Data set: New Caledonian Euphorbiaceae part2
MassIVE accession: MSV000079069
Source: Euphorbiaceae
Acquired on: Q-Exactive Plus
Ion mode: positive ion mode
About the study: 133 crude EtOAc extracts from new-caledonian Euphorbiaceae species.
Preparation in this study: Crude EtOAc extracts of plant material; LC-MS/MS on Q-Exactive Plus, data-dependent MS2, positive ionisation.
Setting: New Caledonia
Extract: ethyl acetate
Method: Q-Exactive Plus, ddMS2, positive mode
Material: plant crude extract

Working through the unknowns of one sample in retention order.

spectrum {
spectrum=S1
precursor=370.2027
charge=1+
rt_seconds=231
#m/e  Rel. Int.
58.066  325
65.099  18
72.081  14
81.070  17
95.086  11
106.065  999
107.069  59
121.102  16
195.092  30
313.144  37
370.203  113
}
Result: By mass alone: 106.065 C7H8N+, 58.066 C3H8N+.

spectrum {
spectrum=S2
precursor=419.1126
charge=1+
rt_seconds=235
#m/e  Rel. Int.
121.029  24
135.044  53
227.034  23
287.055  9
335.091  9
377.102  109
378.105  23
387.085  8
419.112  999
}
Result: Unknown.

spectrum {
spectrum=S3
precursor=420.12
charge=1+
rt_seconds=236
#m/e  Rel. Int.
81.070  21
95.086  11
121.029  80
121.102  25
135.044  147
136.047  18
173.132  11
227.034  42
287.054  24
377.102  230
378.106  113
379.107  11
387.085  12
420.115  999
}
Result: By mass alone: 81.070 C6H9+.

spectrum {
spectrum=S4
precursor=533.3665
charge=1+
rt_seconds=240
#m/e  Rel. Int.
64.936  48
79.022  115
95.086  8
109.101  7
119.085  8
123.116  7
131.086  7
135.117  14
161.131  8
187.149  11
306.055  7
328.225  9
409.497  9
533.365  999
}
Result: By mass alone: 119.085 C9H11+, 109.101 C8H13+, 95.086 C7H11+.

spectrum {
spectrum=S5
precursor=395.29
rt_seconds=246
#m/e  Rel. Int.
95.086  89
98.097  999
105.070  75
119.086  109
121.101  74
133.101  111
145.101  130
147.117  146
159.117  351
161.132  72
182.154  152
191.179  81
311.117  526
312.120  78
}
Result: By mass alone: 159.117 C12H15+, 145.101 C11H13+, 98.097 C6H12N+.

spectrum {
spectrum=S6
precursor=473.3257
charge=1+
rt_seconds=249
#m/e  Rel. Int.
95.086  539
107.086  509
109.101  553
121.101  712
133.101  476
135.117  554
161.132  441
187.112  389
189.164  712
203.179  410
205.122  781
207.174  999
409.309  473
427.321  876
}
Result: By mass alone: 109.101 C8H13+, 107.086 C8H11+, 95.086 C7H11+.

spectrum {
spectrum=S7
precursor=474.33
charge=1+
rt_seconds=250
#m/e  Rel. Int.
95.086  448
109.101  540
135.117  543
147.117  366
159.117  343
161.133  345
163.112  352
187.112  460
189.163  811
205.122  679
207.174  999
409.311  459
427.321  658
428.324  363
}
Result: Likely formula C29H44O5 ([M+H]+, ion C29H45O5+). What was isolated is the M+1 isotope of that ion. Confidence 0.70.

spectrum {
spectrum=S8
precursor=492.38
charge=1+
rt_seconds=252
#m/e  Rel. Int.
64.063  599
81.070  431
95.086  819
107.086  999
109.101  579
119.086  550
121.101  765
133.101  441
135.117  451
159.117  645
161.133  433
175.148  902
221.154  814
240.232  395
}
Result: By mass alone: 159.117 C12H15+, 107.086 C8H11+, 95.086 C7H11+.

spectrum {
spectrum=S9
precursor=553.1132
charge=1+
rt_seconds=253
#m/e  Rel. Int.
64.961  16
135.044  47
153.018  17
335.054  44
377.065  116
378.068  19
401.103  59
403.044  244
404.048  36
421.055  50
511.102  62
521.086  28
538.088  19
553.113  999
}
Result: No annotation.

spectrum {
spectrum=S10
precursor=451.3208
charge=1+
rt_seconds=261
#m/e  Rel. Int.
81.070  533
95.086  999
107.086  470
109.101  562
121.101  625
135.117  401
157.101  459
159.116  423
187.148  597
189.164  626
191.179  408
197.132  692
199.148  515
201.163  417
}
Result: By mass alone: 109.101 C8H13+, 95.086 C7H11+, 81.070 C6H9+.

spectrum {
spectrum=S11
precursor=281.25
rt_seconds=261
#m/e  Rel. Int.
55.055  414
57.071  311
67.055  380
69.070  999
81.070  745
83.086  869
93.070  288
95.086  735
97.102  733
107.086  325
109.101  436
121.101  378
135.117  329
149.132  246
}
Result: By mass alone: 81.070 C6H9+, 69.070 C5H9+, 55.055 C4H7+.

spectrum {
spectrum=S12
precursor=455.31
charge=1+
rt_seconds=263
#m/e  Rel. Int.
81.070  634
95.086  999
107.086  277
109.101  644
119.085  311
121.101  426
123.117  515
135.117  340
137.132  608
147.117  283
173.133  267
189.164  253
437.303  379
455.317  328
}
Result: By mass alone: 109.101 C8H13+, 95.086 C7H11+, 81.070 C6H9+.

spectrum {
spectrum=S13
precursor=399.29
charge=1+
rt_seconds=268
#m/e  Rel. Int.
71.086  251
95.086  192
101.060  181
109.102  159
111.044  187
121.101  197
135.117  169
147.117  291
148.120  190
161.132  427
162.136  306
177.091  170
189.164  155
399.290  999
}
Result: By mass alone: 161.132 C12H17+, 95.086 C7H11+, 71.086 C5H11+.

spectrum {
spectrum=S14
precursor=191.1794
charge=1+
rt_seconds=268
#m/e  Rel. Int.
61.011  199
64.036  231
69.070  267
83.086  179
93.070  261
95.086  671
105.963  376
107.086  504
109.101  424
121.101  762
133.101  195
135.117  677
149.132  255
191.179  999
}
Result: By mass alone: 109.101 C8H13+, 107.086 C8H11+, 95.086 C7H11+.

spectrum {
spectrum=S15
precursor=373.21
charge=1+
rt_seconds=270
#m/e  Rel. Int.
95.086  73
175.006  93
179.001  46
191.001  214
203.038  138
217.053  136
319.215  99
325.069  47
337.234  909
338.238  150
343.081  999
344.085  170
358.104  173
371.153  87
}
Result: By mass alone: 95.086 C7H11+.

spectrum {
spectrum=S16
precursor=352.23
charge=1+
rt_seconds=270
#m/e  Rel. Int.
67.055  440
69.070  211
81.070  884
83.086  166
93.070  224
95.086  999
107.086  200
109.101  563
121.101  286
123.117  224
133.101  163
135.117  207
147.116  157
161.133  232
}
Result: By mass alone: 109.101 C8H13+, 95.086 C7H11+, 81.070 C6H9+.

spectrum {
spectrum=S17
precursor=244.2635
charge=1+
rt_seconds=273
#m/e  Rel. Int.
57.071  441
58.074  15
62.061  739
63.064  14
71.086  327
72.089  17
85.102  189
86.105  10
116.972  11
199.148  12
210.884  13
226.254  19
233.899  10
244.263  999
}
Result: By mass alone: 85.102 C6H13+, 71.086 C5H11+, 62.061 C2H8NO+.

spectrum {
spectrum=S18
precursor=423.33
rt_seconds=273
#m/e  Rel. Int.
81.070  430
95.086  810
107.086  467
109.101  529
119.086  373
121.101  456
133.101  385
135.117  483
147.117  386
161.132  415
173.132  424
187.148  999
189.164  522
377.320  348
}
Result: By mass alone: 109.101 C8H13+, 107.086 C8H11+, 95.086 C7H11+.

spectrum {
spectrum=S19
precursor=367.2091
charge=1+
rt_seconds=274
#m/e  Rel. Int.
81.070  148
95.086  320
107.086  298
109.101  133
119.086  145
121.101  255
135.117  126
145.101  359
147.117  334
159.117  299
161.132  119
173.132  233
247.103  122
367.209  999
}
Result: By mass alone: 159.117 C12H15+, 145.101 C11H13+, 95.086 C7H11+.

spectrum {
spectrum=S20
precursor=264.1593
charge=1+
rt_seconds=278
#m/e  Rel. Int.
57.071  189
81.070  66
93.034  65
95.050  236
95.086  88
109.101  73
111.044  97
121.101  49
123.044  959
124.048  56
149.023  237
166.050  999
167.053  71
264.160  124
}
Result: By mass alone: 123.044 C7H7O2+, 95.050 C6H7O+, 57.071 C4H9+.

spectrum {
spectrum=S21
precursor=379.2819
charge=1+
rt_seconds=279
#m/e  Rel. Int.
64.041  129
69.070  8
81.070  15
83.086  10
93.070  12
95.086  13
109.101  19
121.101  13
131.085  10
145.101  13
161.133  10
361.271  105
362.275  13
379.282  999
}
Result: By mass alone: 109.101 C8H13+, 95.086 C7H11+, 81.070 C6H9+.

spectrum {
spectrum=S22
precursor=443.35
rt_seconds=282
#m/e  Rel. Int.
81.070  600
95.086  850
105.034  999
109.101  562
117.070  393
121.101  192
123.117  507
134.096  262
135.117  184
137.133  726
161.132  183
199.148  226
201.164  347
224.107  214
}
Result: By mass alone: 137.133 C10H17+, 95.086 C7H11+, 81.070 C6H9+.

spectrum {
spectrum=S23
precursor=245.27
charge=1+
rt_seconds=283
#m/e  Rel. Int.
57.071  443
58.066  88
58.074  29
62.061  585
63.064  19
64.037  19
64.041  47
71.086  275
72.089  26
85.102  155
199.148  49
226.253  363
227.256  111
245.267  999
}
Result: By mass alone: 58.066 C3H8N+.

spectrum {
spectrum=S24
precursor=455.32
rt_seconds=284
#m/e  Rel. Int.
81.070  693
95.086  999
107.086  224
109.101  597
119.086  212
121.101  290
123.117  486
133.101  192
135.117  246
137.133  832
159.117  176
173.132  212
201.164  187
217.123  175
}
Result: By mass alone: 137.133 C10H17+, 95.086 C7H11+, 81.070 C6H9+.

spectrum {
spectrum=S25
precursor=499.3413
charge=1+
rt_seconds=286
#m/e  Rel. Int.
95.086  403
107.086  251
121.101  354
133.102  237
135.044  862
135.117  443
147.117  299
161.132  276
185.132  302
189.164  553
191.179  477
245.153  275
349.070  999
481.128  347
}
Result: By mass alone: 161.132 C12H17+, 107.086 C8H11+, 95.086 C7H11+.

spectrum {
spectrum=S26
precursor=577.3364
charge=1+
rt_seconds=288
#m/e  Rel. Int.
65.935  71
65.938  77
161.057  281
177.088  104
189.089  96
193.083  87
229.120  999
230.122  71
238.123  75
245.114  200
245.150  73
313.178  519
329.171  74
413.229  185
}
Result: No confident match or formula.

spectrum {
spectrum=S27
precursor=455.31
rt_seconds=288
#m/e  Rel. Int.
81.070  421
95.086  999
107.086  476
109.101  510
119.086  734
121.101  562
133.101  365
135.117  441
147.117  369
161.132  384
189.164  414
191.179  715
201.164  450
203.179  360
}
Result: By mass alone: 119.086 C9H11+, 109.101 C8H13+, 95.086 C7H11+.

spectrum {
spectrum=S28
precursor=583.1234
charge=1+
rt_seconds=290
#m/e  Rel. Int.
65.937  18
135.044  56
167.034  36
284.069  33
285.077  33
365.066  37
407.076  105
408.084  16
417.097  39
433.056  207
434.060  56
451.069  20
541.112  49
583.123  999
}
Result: No confident match or formula.

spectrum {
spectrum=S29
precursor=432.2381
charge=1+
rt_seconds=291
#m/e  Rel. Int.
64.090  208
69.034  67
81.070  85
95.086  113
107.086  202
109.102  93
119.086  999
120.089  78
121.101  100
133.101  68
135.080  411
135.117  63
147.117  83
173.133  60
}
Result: By mass alone: 135.080 C9H11O+, 119.086 C9H11+, 107.086 C8H11+.
